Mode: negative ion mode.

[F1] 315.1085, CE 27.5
153.0557 100 C8H9O3-
123.0452 69 C7H7O2-
154.0590 4
315.1083 3 precursor
124.0483 2
69.9241 1
[M-H]- of C14H20O8; a weak lead is Cimidahurinine, OCCc1ccc(O)c(OC2OC(CO)C(O)C(O)C2O)c1 or something close to it. Class: Organooxygen compounds. (p = 0.51).
Candidates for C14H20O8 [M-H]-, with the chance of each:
  2-Hydroxy-4-(2-hydroxyethyl)phenyl-beta-D-glucopyranoside, OCCc1ccc(OC2OC(CO)C(O)C(O)C2O)c(O)c1 0.10
  Cimidahurinine, OCCc1ccc(O)c(OC2OC(CO)C(O)C(O)C2O)c1 0.05
  not listed 0.85

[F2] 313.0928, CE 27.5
107.0502 100 C7H7O-
71.0138 16 C3H3O2-
161.0454 10 C6H9O5-
101.0244 9 C4H5O3-
113.0245 8 C5H5O3-
151.0399 8 C8H7O3-
85.0295 7 C4H5O2-
73.0294 5 C3H5O2-
108.0535 3
59.0138 3
169.0144 3
99.0087 2
125.0247 2
313.0939 2 precursor
75.0085 2
159.0302 2
83.0138 2
95.0139 2
89.0245 1
96.9602 1
72.9930 1
253.0926 1
[M-H]- of C14H18O8; a weak lead is O=C(O)Cc1ccc(OC2OC(CO)C(O)C(O)C2O)cc1 or something close to it. Class: Organooxygen compounds. (p = 0.51).
Candidates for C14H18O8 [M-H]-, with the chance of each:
  O=C(O)Cc1ccc(OC2OC(CO)C(O)C(O)C2O)cc1 0.26
  not listed 0.74

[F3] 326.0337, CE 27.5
142.0661 100 C10H8N-
222.0228 47 C10H8NO3S-
311.0921 45
283.0973 27
326.0341 13 precursor
238.0632 7
79.9573 6
143.0695 6
312.0954 5
224.0470 4
255.1020 4
238.0180 4
158.0611 4
266.0573 3
298.1203 3
284.1001 3
145.0296 2
223.0248 2
241.0870 2
266.0140 2
186.0559 2
269.1178 2
254.0936 2
270.0517 2
270.1264 1
196.0526 1
282.0885 1
297.1121 1
Best ion formula, uncertain: C13H12NO7S-. (p = 0.58).

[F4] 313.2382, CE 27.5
313.2381 100 precursor
251.2377 66 C17H31O-
295.2274 25 C18H31O3-
252.2411 7
296.2304 3
185.0076 2
269.2475 2
253.0918 1
59.0137 1
249.2217 1
Tentatively the lipid FA 18:1;O2 (C18H34O4, [M-H]-). (p = 0.52).

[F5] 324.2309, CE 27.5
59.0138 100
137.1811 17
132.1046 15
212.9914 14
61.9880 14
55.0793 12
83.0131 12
By mass alone: 59.0138 C2H3O2-. Tentative formulas, best first: C15H35NO4P- (score 0.09, explains 42%). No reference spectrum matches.

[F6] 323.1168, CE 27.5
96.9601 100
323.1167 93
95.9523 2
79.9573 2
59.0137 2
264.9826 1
Tentative formulas, best first: C13H23O7S- (score 0.79, explains 94%). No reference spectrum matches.

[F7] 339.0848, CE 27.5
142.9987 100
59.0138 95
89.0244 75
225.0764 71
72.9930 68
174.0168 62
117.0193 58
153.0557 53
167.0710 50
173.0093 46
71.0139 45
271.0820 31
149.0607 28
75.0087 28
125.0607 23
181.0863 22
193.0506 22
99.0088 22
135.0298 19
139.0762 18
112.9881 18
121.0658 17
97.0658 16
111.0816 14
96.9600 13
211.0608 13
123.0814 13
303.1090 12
Mass differences fit HCl to 303.1090. By mass alone: 142.9987 C5H3O5-, 125.0607 C7H9O2-, 121.0658 C8H9O-, 111.0816 C7H11O-, 99.0088 C4H3O3-, 97.0658 C6H9O-, 89.0244 C3H5O3-, 75.0087 C2H3O3-, 72.9930 C2HO3-, 71.0139 C3H3O2-, 59.0138 C2H3O2-. Commonly read as 89.0244 (lactate), though other structures fit. Formula: undetermined. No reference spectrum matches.

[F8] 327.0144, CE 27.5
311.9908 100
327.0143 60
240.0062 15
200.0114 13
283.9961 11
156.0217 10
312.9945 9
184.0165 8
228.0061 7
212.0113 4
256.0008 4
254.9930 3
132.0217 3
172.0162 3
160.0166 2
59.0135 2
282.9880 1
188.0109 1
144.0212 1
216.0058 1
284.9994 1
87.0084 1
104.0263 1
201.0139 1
[M-H]- of C16H8O8; a weak lead is COc1c(O)cc2c(=O)oc3c4c(cc5c(=O)oc1c2c35)OCO4 or something close to it. (p = 0.51).
Candidates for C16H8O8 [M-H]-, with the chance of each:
  COc1c(O)cc2c(=O)oc3c4c(cc5c(=O)oc1c2c35)OCO4 0.24
  COc1cc2c(=O)oc3c4c(cc5c(=O)oc(c1O)c2c35)OCO4 0.11
  COc1c(O)cc2c(=O)oc3cc4c(c5c(=O)oc1c2c35)OCO4 0.08
  not listed 0.57

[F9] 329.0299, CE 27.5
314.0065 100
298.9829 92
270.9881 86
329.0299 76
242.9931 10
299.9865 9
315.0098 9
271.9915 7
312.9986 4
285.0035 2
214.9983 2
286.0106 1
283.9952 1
[M-H]- of C16H10O8; a weak lead is 3,4'-Di-O-methylellagic acid, COc1cc2c(=O)oc3c(OC)c(O)cc4c(=O)oc(c1O)c2c34 or something close to it. (p = 0.52).
Candidates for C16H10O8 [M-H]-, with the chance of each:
  COc1c(O)cc2c(=O)oc3c(OC)c(O)cc4c(=O)oc1c2c34 0.08
  3,4'-Di-O-methylellagic acid, COc1cc2c(=O)oc3c(OC)c(O)cc4c(=O)oc(c1O)c2c34 0.07
  2,3-Di-O-methylellagic acid, COc1cc2c(=O)oc3c(O)c(O)cc4c(=O)oc(c1OC)c2c34 0.06
  4,4'-Di-O-methylellagic acid, COc1cc2c(=O)oc3c(O)c(OC)cc4c(=O)oc(c1O)c2c34 0.03
  not listed 0.76

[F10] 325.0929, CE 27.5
145.0294 100 C9H5O2-
117.0346 20 C8H5O-
163.0399 14 C9H7O3-
325.0931 8 precursor
119.0501 6 C8H7O-
59.0138 6 C2H3O2-
146.0326 6
96.9601 5
187.0397 4 C11H7O3-
289.0716 4 C15H13O6-
71.0137 3
265.0713 2
89.0244 2
205.0504 2
161.0609 2
101.0244 2
109.0295 1
113.0246 1
[M-H]- of C15H18O8; a weak lead is O=C(C=Cc1ccc(O)cc1)OC1C(O)OC(CO)C(O)C1O or something close to it. Class: Cinnamic acids and derivatives. (p = 0.52).
Candidates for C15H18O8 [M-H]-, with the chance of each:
  O=C(C=Cc1ccc(O)cc1)OC1C(O)OC(CO)C(O)C1O 0.22
  O=C(C=Cc1ccc(O)cc1)OC1C(CO)OC(O)C(O)C1O 0.03
  not listed 0.75

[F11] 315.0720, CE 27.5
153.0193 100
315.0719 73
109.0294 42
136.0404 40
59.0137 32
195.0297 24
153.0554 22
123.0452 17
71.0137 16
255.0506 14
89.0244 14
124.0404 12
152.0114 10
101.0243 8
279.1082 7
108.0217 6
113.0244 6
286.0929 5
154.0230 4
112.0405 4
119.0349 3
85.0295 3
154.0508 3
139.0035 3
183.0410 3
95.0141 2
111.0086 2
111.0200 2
Mass differences fit C2H4O2 to 255.0506, C6H10O5 to 153.0193. By mass alone: 124.0404 C6H6NO2-, 123.0452 C7H7O2-, 113.0244 C5H5O3-, 109.0294 C6H5O2-, 101.0243 C4H5O3-, 89.0244 C3H5O3-, 71.0137 C3H3O2-, 59.0137 C2H3O2-. Formula: undetermined. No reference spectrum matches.

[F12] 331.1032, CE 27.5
153.0193 100 C7H5O4-
168.0427 57 C8H8O4-•
167.0349 11 C8H7O4-
169.0502 10 C8H9O4-
137.9958 9
110.0010 7
125.0245 7 C6H5O3-
331.1030 5 precursor
154.0247 5
152.0117 4
155.0349 3
113.0246 3
85.0295 2
139.0039 2
71.0138 2
209.0453 1
161.0456 1
179.0347 1
101.0244 1
[M-H]- of C14H20O9; a weak lead is Koaburaside, COc1cc(OC2OC(CO)C(O)C(O)C2O)cc(OC)c1O or something close to it. Class: Organooxygen compounds. (p = 0.52).
Candidates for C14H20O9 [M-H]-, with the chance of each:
  Koaburaside, COc1cc(OC2OC(CO)C(O)C(O)C2O)cc(OC)c1O 0.41
  Leonuriside A, COc1cc(O)cc(OC)c1OC1OC(CO)C(O)C(O)C1O 0.07
  not listed 0.52

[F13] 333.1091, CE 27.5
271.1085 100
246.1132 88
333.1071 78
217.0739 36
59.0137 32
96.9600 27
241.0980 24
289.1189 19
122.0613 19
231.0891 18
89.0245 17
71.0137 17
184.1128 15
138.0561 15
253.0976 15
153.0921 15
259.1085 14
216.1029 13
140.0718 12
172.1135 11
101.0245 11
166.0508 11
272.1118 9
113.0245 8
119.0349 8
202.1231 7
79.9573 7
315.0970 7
Mass differences fit CO2 to 289.1189, C2H2O3 to 259.1085. By mass alone: 172.1135 C12H14N-, 140.0718 C7H10NO2-, 138.0561 C7H8NO2-, 122.0613 C7H8NO-, 113.0245 C5H5O3-, 101.0245 C4H5O3-, 89.0245 C3H5O3-, 71.0137 C3H3O2-, 59.0137 C2H3O2-. Commonly read as 89.0245 (lactate), though other structures fit. Formula: undetermined. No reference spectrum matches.

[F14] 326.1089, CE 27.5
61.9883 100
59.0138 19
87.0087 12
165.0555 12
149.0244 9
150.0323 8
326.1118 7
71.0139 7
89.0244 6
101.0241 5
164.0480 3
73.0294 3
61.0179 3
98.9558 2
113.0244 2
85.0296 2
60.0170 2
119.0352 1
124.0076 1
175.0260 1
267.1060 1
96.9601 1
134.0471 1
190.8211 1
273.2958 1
Tentative formulas, best first: C11H20NO10- (score 0.87, explains 84%). If C11H20NO10-: fragments: 165.0555 C9H9O3-, 149.0244 C8H5O3-, 101.0241 C4H5O3-, 89.0244 C3H5O3-, 87.0087 C3H3O3-, 71.0139 C3H3O2-, 59.0138 C2H3O2-. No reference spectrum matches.

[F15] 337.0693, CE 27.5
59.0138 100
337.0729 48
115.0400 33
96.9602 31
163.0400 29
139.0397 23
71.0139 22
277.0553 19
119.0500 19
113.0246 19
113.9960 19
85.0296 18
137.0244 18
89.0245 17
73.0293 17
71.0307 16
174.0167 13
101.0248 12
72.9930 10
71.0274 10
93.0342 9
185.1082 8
By mass alone: 115.0400 C5H7O3-, 113.0246 C5H5O3-, 101.0248 C4H5O3-, 89.0245 C3H5O3-, 85.0296 C4H5O2-, 73.0293 C3H5O2-, 72.9930 C2HO3-, 71.0139 C3H3O2-, 59.0138 C2H3O2-. Commonly read as 113.0246 (hexuronic acid or hexose fragment), 89.0245 (lactate), though other structures fit. Formula: undetermined. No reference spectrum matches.

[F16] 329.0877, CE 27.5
329.0874 100 precursor
59.0138 78 C2H3O2-
167.0348 75 C8H7O4-
209.0453 40 C10H9O5-
71.0138 39 C3H3O2-
89.0244 34 C3H5O3-
123.0452 22 C7H7O2-
101.0243 20 C4H5O3-
113.0245 16 C5H5O3-
119.0348 14 C4H7O4-
183.0294 13 C8H7O5-
152.0116 13 C7H4O4-•
293.1237 13
181.0504 11 C9H9O4-
85.0294 10 C4H5O2-
124.0166 9 C6H4O3-•
197.0454 8 C9H9O5-
168.0064 7
269.0672 7 C12H13O7-
239.0558 7 C11H11O6-
95.0141 6 C5H3O2-
166.0268 6
72.9930 5 C2HO3-
123.0087 5
125.0244 5 C6H5O3-
108.0217 4
137.0244 4 C7H5O3-
87.0087 4 C3H3O3-
[M-H]- of C14H18O9; a weak lead is COc1cc(C(=O)OCC2OC(O)C(O)C(O)C2O)ccc1O or something close to it. (p = 0.50).
Candidates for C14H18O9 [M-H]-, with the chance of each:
  COc1cc(C(=O)OCC2OC(O)C(O)C(O)C2O)ccc1O 0.32
  not listed 0.68

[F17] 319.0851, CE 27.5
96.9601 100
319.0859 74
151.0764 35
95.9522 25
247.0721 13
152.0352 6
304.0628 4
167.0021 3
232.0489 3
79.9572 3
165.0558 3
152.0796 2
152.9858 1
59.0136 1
Tentative formulas, best first: C13H19O7S- (score 0.16, explains 73%). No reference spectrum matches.

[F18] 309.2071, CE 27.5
291.1957 100
309.2065 78 precursor
59.0138 61 C2H3O2-
209.1540 58
152.0841 45 C9H12O2-•
151.0760 39 C9H11O2-
185.1181 34 C10H17O3-
171.1022 33 C9H15O3-
121.1020 31 C9H13-
125.0966 25 C8H13O-
151.0404 19 C8H7O3-
197.1183 19 C11H17O3-
211.1327 18
96.9600 16
265.2173 16 C17H29O2-
119.0863 15 C9H11-
225.1666 11
209.1158 11
247.2065 11 C17H27O-
193.1508 10
100.9028 10
61.9882 10
265.1816 10 C16H25O3-
269.9838 9
Composition C18H29O4-; not identified further. Class: Fatty Acyls. (p = 0.99).

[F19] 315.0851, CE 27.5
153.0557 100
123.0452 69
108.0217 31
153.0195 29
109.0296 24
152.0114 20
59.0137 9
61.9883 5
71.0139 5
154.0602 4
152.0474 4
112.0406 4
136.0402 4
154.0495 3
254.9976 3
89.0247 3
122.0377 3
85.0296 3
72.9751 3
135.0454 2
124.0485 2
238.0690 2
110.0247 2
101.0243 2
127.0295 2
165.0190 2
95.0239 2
By mass alone: 153.0557 C8H9O3-, 123.0452 C7H7O2-, 109.0296 C6H5O2-, 59.0137 C2H3O2-. Formula: undetermined. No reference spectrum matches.

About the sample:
Study organism: Camellia sinensis
Acquired on: Q Exactive
Dataset: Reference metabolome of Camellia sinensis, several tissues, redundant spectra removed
